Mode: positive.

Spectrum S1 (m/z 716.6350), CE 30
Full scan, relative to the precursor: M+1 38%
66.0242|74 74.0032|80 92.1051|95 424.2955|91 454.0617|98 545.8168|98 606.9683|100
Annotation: Ion formula probably C49H82NO2+. This scan alone may not settle the call. Much of the strong signal is not assigned to this ion. Retention 4.0 min.

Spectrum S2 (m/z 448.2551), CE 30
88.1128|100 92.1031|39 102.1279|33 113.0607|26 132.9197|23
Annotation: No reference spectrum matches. No formula scored well. Fragments with one fitting formula: 113.0607 C6H9O2+, 102.1279 C6H16N+, 88.1128 C5H14N+. The spectrum may be mixed. Retention 4.0 min.

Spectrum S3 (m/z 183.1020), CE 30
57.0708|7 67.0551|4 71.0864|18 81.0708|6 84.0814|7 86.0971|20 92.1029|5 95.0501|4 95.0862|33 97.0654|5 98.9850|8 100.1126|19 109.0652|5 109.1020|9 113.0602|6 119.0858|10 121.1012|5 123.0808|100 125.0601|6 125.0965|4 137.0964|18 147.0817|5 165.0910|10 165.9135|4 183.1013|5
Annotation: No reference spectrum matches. No formula scored well. Losses from the precursor: C2H4O2 to 123.0808. Fragments with one fitting formula: 121.1012 C9H13+, 119.0858 C9H11+, 109.1020 C8H13+, 97.0654 C6H9O+, 95.0862 C7H11+, 81.0708 C6H9+, 71.0864 C5H11+, 57.0708 C4H9+. The spectrum may be mixed. Retention 4.0 min.

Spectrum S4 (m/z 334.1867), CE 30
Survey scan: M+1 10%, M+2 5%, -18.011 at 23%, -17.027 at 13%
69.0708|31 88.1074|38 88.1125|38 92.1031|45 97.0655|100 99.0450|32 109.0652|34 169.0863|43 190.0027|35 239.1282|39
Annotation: Ion formula probably C15H28NO7+. This scan alone may not settle the call. Retention 4.0 min.
Fragment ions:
69.0708 = C5H9+
97.0655 = C6H9O+
99.0450 = C5H7O2+
109.0652 = C7H9O+
169.0863 = C9H13O3+
239.1282 = C13H19O4+ loss of C2H9NO3

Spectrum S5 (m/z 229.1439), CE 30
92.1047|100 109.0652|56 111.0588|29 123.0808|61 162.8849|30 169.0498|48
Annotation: Likely formula C12H20O4 ([M+H]+, ion C12H21O4+). Much of the strong signal is not assigned to this ion. The spectrum may be mixed. Retention 4.0 min.

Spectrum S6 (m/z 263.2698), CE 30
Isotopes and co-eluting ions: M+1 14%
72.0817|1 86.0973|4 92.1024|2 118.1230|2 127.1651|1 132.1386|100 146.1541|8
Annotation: Possibly a dimer of the ion at 132.1386. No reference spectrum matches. No formula scored well. Fragments with one fitting formula: 146.1541 C8H20NO+, 132.1386 C7H18NO+. Retention 4.0 min.

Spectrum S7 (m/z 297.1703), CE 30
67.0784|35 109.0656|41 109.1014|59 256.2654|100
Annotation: Ion formula probably C16H25O5+. Another ion of the same compound would help confirm this. Much of the strong signal is not assigned to this ion. The spectrum may be mixed. Retention 4.0 min.

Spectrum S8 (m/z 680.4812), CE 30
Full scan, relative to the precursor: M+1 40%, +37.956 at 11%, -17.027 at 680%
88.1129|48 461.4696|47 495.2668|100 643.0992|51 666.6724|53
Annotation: Composition C42H67NO4P+; not identified further. Another ion of the same compound would help confirm this. Retention 4.0 min.

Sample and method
Organism: Homo sapiens
Mass spectrometer: Thermo Q Exactive Orbitrap
Material: melanoma cells
Strain: A375
Extract: methanol
Method: positive ion mode, C18 reversed phase
Sample: chromatography: Reversed phase; Phenomenex Kinetex C18 (30 x 2.1mm,1.7 um)
Dataset: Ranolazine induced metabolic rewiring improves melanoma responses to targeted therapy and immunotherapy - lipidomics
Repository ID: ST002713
